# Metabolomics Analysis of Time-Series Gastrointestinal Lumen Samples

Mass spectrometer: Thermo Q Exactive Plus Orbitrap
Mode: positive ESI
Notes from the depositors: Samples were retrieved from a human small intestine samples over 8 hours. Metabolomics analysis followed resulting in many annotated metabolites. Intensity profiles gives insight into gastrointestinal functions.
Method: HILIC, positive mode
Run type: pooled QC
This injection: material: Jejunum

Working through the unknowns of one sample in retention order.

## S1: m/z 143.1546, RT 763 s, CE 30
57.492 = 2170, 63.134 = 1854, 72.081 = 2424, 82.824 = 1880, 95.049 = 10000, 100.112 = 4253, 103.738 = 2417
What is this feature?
The ion is C8H19N2+. Much of the strong signal is not assigned to this ion.

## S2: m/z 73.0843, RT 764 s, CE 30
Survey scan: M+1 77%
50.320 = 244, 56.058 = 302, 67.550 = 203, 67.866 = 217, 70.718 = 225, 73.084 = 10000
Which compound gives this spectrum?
The ion is C4H10N+. The selected precursor is its M+1 isotope peak.

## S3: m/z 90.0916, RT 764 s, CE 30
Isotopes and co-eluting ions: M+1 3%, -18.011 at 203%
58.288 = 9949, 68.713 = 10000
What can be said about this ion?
The ion is C4H12NO+. This scan alone may not settle the call. Much of the strong signal is not assigned to this ion.

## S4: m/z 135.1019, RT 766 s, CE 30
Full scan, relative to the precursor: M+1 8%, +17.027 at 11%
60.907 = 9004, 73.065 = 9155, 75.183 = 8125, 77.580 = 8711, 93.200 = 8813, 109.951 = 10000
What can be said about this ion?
C6H15O3+; most likely C6H14O3 as [M+H]+. No structure assigned. Much of the strong signal is not assigned to this ion.

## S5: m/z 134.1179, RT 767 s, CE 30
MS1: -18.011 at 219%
50.592 = 659, 51.405 = 623, 52.062 = 627, 59.774 = 717, 72.081 = 10000 C4H10N+, 79.266 = 683, 82.448 = 605, 87.440 = 665
87.809 = 672, 97.715 = 759
Best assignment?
C6H16NO2+; most likely C6H15NO2 as [M+H]+. No structure assigned. This scan alone may not settle the call.
Candidates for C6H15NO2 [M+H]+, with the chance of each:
2-(2-(Dimethylamino)ethoxy)ethanol, CN(C)CCOCCO: 0.07
2-[2-(ethylamino)ethoxy]ethanol, CCNCCOCCO: 0.07
other: 0.86

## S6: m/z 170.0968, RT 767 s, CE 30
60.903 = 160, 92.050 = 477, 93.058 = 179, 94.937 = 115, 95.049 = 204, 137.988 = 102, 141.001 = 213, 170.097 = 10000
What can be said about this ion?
The ion is C12H12N+.

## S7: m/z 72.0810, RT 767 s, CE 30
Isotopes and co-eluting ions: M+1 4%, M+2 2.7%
55.055 = 252 C4H7+, 57.058 = 81, 72.081 = 10000 precursor
What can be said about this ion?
The ion is C4H10N+.

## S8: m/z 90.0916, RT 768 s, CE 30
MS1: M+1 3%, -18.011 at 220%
52.724 = 5068, 72.081 = 10000 C4H10N+
What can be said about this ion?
C4H12NO+; most likely C4H11NO as [M+H]+. No structure assigned. This scan alone may not settle the call.
Candidates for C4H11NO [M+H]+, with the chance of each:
Dimethylethanolamine, CN(C)CCO: 0.19
2-(ethylamino)ethanol, CCNCCO: 0.03
other: 0.78

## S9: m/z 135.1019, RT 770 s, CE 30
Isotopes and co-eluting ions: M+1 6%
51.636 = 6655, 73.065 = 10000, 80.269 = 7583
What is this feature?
The ion is C6H15O3+. This scan alone may not settle the call. Much of the strong signal is not assigned to this ion.

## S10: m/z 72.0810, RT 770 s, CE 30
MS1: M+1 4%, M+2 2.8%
55.055 = 300 C4H7+, 57.058 = 104, 72.081 = 10000 precursor
What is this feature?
C4H10N+; most likely C4H9N as [M+H]+. No structure assigned.
Candidates, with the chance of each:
Pyrrolidine, C1CCNC1 as [M+H]+: 0.25
1-amino-2-methylpropan-2-ol, CC(C)(O)CN as [M+H-H2O]+: 0.05
other: 0.70

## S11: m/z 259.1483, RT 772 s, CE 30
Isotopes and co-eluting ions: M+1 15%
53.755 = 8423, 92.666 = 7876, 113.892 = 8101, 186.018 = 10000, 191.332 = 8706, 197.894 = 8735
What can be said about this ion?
Reads as inorganic or metal-containing ion. This scan alone may not settle the call.

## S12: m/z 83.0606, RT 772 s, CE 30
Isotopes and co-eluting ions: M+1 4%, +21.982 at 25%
55.055 = 115, 56.050 = 144 C3H6N+, 83.061 = 10000 precursor
Best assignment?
C4H7N2+; most likely C4H6N2 as [M+H]+. No structure assigned.
Candidates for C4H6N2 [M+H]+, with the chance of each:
Fomepizole, Cc1cn[nH]c1: 0.35
4-methylimidazole, Cc1cnc[nH]1: 0.05
N-methylpyrazole, Cn1cccn1: 0.04
5-methyl-1H-pyrazole, Cc1ccn[nH]1: 0.03
1-Methylimidazole, Cn1ccnc1: 0.03
other: 0.50

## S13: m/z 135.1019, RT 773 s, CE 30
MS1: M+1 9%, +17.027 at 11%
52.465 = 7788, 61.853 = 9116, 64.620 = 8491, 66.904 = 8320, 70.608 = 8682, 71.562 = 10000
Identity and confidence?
Tentative composition C6H15O3+. This scan alone may not settle the call. Much of the strong signal is not assigned to this ion.

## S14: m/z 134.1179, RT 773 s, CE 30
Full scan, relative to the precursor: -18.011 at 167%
64.818 = 848, 72.081 = 10000 C4H10N+, 83.814 = 624, 91.055 = 635, 92.901 = 841
Identity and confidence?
C6H16NO2+; most likely C6H15NO2 as [M+H]+. No structure assigned.
Candidates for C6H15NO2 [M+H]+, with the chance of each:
2-(2-(Dimethylamino)ethoxy)ethanol, CN(C)CCOCCO: 0.08
2-[2-(ethylamino)ethoxy]ethanol, CCNCCOCCO: 0.07
other: 0.85

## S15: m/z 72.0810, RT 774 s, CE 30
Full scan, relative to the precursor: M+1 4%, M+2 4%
55.055 = 295 C4H7+, 57.058 = 104, 72.081 = 10000 precursor
Identity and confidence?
C4H10N+; most likely C4H9N as [M+H]+. No structure assigned.
Candidates, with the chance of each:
Pyrrolidine, C1CCNC1 as [M+H]+: 0.25
1-amino-2-methylpropan-2-ol, CC(C)(O)CN as [M+H-H2O]+: 0.05
other: 0.70

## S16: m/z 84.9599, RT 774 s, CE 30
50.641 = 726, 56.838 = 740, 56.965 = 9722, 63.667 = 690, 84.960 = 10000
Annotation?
Reads as inorganic or metal-containing ion. This scan alone may not settle the call.

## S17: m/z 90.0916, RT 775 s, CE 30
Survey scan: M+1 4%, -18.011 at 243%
72.081 = 9385 C4H10N+, 77.110 = 6894, 90.092 = 10000 precursor
What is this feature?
C4H12NO+; most likely C4H11NO as [M+H]+. No structure assigned.
Candidates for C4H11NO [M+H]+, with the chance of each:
Dimethylethanolamine, CN(C)CCO: 0.11
2-(ethylamino)ethanol, CCNCCO: 0.04
N-methylpropan-1-amine oxide, CCC[NH+](C)[O-]: 0.03
other: 0.82

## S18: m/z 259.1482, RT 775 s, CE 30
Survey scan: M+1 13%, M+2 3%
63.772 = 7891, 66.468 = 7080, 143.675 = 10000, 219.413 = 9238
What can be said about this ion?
Reads as inorganic or metal-containing ion. This scan alone may not settle the call.

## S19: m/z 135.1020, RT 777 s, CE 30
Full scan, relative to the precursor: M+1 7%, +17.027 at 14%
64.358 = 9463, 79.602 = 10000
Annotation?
The ion is C6H15O3+. This scan alone may not settle the call. Much of the strong signal is not assigned to this ion.

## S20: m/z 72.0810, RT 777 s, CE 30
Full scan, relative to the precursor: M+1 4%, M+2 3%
55.055 = 287 C4H7+, 57.058 = 119, 72.081 = 10000 precursor
Best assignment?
C4H10N+; most likely C4H9N as [M+H]+. No structure assigned.
Candidates, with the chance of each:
Pyrrolidine, C1CCNC1 as [M+H]+: 0.25
1-amino-2-methylpropan-2-ol, CC(C)(O)CN as [M+H-H2O]+: 0.05
other: 0.70

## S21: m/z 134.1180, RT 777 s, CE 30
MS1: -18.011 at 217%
72.081 = 10000 C4H10N+, 74.828 = 623, 111.057 = 601
Annotation?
C6H16NO2+; most likely C6H15NO2 as [M+H]+. No structure assigned. This scan alone may not settle the call.
Candidates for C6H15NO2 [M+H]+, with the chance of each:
2-(2-(Dimethylamino)ethoxy)ethanol, CN(C)CCOCCO: 0.10
other: 0.90

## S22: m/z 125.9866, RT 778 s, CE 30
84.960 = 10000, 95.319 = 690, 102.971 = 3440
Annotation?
Likely calcium adduct ion: CaC3H4NO2+. This scan alone may not settle the call.
